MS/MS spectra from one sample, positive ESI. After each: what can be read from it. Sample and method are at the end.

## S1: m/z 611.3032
125.097 14 C8H13O+
171.101 11
189.112 14 C9H17O4+
197.080 24
211.095 51
213.111 18
227.128 43
401.216 15
415.230 9
423.198 184
424.201 40
425.201 11
437.214 86
438.219 22
441.199 13
608.385 10
609.320 38
611.303 999 precursor
ID: Best ion formula, uncertain: C29H48NaO12+. Elutes at 336 s.

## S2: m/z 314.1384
83.085 137 C6H11+
95.085 131 C7H11+
97.101 126 C7H13+
107.085 116 C8H11+
109.100 157 C8H13+
125.094 108
149.060 372 C9H9O2+
153.021 129
171.033 197
189.044 227
195.033 120
209.047 115
213.043 306
227.060 543
231.055 690
245.069 999
249.064 291
263.079 620
ID: Likely Coumarin 314, CCOC(=O)c1cc2cc3c4c(c2oc1=O)CCCN4CCC3 (C18H19NO4, [M+H]+). This scan alone may not settle the call. Elutes at 334 s.
Possible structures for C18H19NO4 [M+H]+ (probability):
Coumarin 314, CCOC(=O)c1cc2cc3c4c(c2oc1=O)CCCN4CCC3 0.78
something else 0.22

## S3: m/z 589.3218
97.101 121 C7H13+
125.096 293 C8H13O+
157.087 190 C8H13O3+
171.101 271 C9H15O3+
175.096 131 C8H15O4+
189.112 399 C9H17O4+
213.112 440 C11H17O4+
227.128 999 C12H19O4+
228.131 130
245.139 131 C12H21O5+
365.195 110 C20H29O6+
383.206 413 C20H31O7+
397.222 229 C21H33O7+
401.217 650 C20H33O8+
402.221 124
415.234 293 C21H35O8+
553.303 136 C29H45O10+ loss of 2 H2O
571.313 224 C29H47O11+ loss of H2O
ID: Best ion formula, uncertain: C29H49O12+. Elutes at 335 s.

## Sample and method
Organism: Homo sapiens
MS platform: impact
Study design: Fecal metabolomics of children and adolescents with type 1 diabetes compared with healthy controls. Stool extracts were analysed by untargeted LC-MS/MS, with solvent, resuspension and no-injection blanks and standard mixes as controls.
Material: feces
Extract: methanol-water (1:1)
Method: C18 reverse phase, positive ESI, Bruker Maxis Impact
Clinical group: healthy
Project: SEED Grants - - Fecal
MassIVE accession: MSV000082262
